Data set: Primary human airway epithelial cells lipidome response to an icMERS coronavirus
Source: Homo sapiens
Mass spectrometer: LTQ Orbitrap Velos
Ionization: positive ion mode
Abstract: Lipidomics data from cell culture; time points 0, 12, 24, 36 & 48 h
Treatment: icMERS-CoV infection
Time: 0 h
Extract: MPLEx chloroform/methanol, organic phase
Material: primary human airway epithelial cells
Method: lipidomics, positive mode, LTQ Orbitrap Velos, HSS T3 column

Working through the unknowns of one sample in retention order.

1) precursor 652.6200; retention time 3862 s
95.0848 (30, C7H11+), 123.0110 (24), 203.9310 (28), 282.2776 (45, C18H36NO+), 352.3885 (26), 393.8351 (28), 527.9443 (31), 588.2239 (32), 634.6121 (100, C41H80NO3+)
Assignment: Best ion formula, uncertain: C41H82NO4+. A better scan would help confirm this. Estimated probability 0.63.

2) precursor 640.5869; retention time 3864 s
116.1065 (5, C6H14NO+), 264.2678 (12, C18H34N+), 266.2835 (6, C18H36N+), 282.2781 (18, C18H36NO+), 284.2928 (7), 296.3304 (14, C20H42N+), 300.2894 (17, C18H38NO2+), 318.3006 (10, C18H40NO3+), 338.3770 (37, C23H48N+), 339.2883 (4), 340.3513 (6), 352.3938 (19, C24H50N+), 384.3830 (100, C24H50NO2+), 394.4374 (8), 398.3983 (20, C25H52NO2+), 408.4553 (24, C28H58N+), 412.4160 (12, C26H54NO2+), 440.4451 (36, C28H58NO2+), 454.4612 (44, C29H60NO2+), 468.4776 (11, C30H62NO2+), 604.5935 (4), 622.6057 (55)
Assignment: Probably Cer 39:1;O4, C39H77NO5, as [M+H]+. Estimated probability 0.88.

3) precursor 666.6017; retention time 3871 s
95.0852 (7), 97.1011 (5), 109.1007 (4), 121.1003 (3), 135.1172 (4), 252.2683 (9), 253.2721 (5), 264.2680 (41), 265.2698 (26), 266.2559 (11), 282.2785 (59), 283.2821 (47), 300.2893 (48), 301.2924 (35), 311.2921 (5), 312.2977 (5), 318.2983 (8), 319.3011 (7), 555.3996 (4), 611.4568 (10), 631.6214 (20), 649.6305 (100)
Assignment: The ion is C41H80NO5+. Some main peaks are unassigned, so the spectrum may be mixed.

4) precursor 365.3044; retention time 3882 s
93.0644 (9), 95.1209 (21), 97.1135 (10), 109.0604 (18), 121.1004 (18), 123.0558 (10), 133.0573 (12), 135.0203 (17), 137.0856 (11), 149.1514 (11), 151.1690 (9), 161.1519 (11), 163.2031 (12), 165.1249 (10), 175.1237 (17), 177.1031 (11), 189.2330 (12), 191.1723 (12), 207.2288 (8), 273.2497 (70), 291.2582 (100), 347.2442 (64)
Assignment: The ion is C23H41O3+. A better scan would help confirm this. Some main peaks are unassigned, so the spectrum may be mixed.

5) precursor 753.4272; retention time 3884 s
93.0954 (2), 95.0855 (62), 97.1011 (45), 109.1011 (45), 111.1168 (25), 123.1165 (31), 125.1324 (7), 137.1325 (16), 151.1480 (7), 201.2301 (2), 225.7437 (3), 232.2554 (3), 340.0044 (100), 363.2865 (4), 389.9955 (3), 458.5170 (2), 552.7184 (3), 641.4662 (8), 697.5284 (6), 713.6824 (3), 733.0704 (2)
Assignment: By mass alone: 151.1480 C11H19+, 137.1325 C10H17+, 125.1324 C9H17+, 123.1165 C9H15+, 111.1168 C8H15+, 109.1011 C8H13+, 97.1011 C7H13+, 95.0855 C7H11+.

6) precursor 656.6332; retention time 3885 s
95.0855 (2), 252.2683 (12, C17H34N+), 262.2529 (8, C18H32N+), 264.2683 (100, C18H34N+), 282.2789 (21, C18H36NO+), 290.2841 (10, C20H36N+), 292.2997 (11, C20H38N+), 310.3101 (2), 638.6258 (4), 656.6385 (4, precursor)
Assignment: Best ion formula, uncertain: C44H82NO2+. Estimated probability 0.83.

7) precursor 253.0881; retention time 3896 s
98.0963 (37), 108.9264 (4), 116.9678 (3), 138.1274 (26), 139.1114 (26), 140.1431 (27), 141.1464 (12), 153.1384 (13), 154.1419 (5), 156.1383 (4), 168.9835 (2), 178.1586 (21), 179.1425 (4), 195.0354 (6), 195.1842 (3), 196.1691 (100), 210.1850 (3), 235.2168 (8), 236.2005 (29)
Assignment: No annotation.

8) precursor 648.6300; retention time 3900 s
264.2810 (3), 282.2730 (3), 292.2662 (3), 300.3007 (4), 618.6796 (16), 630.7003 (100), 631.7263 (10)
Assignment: The ion is C42H82NO3+. A better scan would help confirm this. Some main peaks are unassigned, so the spectrum may be mixed.

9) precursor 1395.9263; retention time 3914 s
93.0699 (4, C7H9+), 95.0854 (11, C7H11+), 97.1010 (6, C7H13+), 107.0855 (4), 109.1010 (7, C8H13+), 111.1169 (3), 121.1011 (11, C9H13+), 123.1167 (4, C9H15+), 135.1165 (10, C10H15+), 149.1321 (5, C11H17+), 176.9920 (9, C3H7NaO5P+), 195.0026 (6, C3H9NaO6P+), 219.2105 (3), 237.2208 (8, C16H29O+), 238.2242 (2), 256.9582 (18, C3H8NaO8P2+), 274.9688 (100, C3H10NaO9P2+), 275.9723 (5), 547.4717 (12), 548.4750 (11), 575.5025 (11), 576.5052 (10)
Assignment: C75H138NaO17P2+; most likely C75H138O17P2 as [M+Na]+. No structure assigned. Class: Glycerophospholipids. Estimated probability 0.79.

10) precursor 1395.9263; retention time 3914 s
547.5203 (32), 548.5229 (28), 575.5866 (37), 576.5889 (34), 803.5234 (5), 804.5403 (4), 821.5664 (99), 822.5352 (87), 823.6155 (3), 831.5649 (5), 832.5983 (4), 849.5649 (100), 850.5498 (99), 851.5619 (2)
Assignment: Best ion formula, uncertain: C75H138NaO17P2+. A better scan would help confirm this. Some main peaks are unassigned, so the spectrum may be mixed.

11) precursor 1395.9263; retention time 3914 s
95.0854 (5, C7H11+), 97.1011 (3), 109.1011 (3), 121.1010 (4, C9H13+), 123.1167 (2), 135.1166 (4, C10H15+), 149.1324 (2), 176.9922 (4), 195.0026 (3), 219.2103 (2), 237.2208 (9, C16H29O+), 256.9582 (11, C3H8NaO8P2+), 265.2521 (3), 274.9689 (100, C3H10NaO9P2+), 547.4718 (50), 575.5025 (51), 585.2185 (3), 821.4315 (3), 849.4649 (3)
Assignment: C75H138NaO17P2+; most likely C75H138O17P2 as [M+Na]+. No structure assigned. Class: Glycerophospholipids. Estimated probability 0.82.

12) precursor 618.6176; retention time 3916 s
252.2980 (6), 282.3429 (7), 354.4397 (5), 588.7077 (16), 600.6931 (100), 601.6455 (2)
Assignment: The ion is C41H80NO2+. A better scan would help confirm this. Some main peaks are unassigned, so the spectrum may be mixed.

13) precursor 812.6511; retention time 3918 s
95.0855 (6, C7H11+), 97.1010 (5, C7H13+), 109.1012 (4, C8H13+), 111.1166 (2), 120.9665 (2), 123.1162 (2), 124.9997 (5, C2H6O4P+), 184.0729 (100, C5H15NO4P+), 185.0769 (2), 207.9972 (4), 292.2991 (7, C20H38N+), 293.3025 (4), 390.2760 (4, C20H41NO4P+), 391.2806 (3), 423.3825 (15, C27H51O3+), 424.3860 (23)
Assignment: The ion is C47H91NO7P+. Class: Glycerophospholipids. A better scan would help confirm this. Estimated probability 0.94.

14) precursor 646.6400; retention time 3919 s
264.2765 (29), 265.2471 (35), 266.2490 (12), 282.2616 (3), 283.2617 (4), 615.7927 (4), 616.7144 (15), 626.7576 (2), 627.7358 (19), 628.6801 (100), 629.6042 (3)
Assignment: Reads as inorganic or metal-containing ion. A better scan would help confirm this. Estimated probability 0.78.

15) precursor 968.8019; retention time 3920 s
105.0921 (5), 106.8903 (5), 128.0343 (5, C5H6NO3+), 136.1405 (4), 184.0732 (25, C5H15NO4P+), 208.1772 (5), 233.9114 (6), 282.2787 (36, C18H36NO+), 302.3216 (4), 308.2942 (15, C20H38NO+), 310.3099 (100, C20H40NO+), 339.2881 (6, C21H39O3+), 350.3585 (5), 413.4523 (5), 441.3804 (5), 441.7260 (6), 489.5433 (4), 577.8549 (5), 730.1945 (5), 882.9477 (5), 923.5751 (5), 953.3477 (6)
Assignment: Tentatively CCCCCCCCCCCC=CCCCCC(=O)OC(COC=CCCCCCCCCCCCCCC)COP(=O)(O)OCCNC(=O)CCCCCCCCCCCCCCCCC or a related isomer (C57H110NO8P, [M+H]+). Class: Glycerophospholipids. Estimated probability 0.50.
Ranked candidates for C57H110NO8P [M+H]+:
  CCCCCCC=CCCCCCCCCCC(=O)OC(COC=CCCCCCCCCCCCCCC)COP(=O)(O)OCCNC(=O)CCCCCCCCCCCCCCCCC 0.04
  CCCCCCCCC=CCCCCCCCC(=O)OC(COC=CCCCCCCCCCCCCCC)COP(=O)(O)OCCNC(=O)CCCCCCCCCCCCCCCCC 0.04
  CCCCCCCCCCCC=CCCCCC(=O)OC(COC=CCCCCCCCCCCCCCC)COP(=O)(O)OCCNC(=O)CCCCCCCCCCCCCCCCC 0.04
  CCCCCCCCC=CCCCCCCCCCCC=COCC(COP(=O)(O)OCCNC(=O)CCCCCCCCCCCCCCCCC)OC(=O)CCCCCCCCCCC 0.03
  other 0.85

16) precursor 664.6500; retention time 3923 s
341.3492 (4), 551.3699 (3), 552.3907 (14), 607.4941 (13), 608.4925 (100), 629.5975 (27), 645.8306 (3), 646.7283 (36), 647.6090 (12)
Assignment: Best ion formula, uncertain: C43H84NO3+. The selected precursor is its M+2 isotope peak.

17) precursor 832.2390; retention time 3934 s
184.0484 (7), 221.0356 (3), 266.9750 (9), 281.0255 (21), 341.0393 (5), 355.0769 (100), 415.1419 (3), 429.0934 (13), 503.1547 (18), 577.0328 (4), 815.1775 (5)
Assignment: Reads as siloxane background ion. A better scan would help confirm this. Estimated probability 0.93.

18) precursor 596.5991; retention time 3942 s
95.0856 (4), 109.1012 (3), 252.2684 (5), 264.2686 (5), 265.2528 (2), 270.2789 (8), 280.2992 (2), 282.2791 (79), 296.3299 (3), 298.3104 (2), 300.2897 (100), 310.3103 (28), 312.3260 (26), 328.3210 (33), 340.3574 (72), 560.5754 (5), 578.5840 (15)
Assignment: Tentative formulas, best first: C38H78NO3+ (100% of fragment height). Top candidate: [M+H]+ of C38H77NO3. Assuming C38H78NO3+: fragment formulas: 578.5840 C38H76NO2+, 560.5754 C38H74NO+, 340.3574 C22H46NO+, 328.3210 C20H42NO2+, 312.3260 C20H42NO+, 310.3103 C20H40NO+, 300.2897 C18H38NO2+, 282.2791 C18H36NO+, 270.2789 C17H36NO+, 264.2686 C18H34N+, 252.2684 C17H34N+. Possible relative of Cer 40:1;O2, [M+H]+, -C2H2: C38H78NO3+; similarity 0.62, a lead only.

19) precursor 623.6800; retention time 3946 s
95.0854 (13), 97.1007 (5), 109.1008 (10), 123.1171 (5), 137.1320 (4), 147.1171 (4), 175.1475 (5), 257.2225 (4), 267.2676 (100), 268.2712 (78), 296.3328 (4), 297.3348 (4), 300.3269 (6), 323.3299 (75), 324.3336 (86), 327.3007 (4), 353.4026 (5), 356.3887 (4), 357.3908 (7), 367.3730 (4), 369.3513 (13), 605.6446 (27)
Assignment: By mass alone: 123.1171 C9H15+, 109.1008 C8H13+, 97.1007 C7H13+, 95.0854 C7H11+.

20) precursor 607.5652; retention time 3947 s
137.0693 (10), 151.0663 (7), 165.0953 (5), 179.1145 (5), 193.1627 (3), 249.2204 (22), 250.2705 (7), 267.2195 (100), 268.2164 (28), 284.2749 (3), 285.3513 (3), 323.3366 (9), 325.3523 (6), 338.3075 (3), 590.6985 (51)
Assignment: The ion is C39H75O4+. A better scan would help confirm this.

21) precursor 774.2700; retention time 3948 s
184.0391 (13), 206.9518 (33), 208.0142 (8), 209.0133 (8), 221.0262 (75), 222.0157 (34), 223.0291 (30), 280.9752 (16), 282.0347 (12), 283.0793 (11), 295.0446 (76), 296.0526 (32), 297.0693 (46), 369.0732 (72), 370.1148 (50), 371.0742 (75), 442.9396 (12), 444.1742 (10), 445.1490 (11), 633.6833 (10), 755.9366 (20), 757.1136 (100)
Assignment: Reads as siloxane background ion. A better scan would help confirm this. Estimated probability 0.93.

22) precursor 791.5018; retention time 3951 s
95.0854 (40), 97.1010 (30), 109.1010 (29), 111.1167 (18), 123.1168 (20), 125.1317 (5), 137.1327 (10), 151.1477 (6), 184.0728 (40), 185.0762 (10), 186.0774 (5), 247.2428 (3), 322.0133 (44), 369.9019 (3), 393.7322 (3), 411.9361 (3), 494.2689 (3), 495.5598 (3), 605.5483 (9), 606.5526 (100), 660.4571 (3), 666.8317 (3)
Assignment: By mass alone: 151.1477 C11H19+, 137.1327 C10H17+, 123.1168 C9H15+, 111.1167 C8H15+, 109.1010 C8H13+, 97.1010 C7H13+, 95.0854 C7H11+.
